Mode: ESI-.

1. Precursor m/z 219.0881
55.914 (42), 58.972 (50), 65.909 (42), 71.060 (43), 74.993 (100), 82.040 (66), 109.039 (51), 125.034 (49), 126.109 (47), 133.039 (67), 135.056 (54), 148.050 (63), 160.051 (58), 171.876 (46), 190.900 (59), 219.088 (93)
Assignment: Ion formula probably C10H11N4O2-. A better scan would help confirm this. Elutes at 22.7 min. Collision energy 35.

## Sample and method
Acquired on: Q Exactive
Preparation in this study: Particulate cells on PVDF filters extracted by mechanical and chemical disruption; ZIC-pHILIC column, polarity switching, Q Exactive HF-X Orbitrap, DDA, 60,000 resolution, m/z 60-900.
Sample metadata: dose: 90 nM; setting: Puget Sound seawater, 8 m depth, summer; method: HILIC negative mode DDA; treatment: 13C7,15N-labelled homarine; time: 48 hours; latitude and longitude as deposited: 48.15 N, 123.01 W; material: marine particulate matter on filter
Project: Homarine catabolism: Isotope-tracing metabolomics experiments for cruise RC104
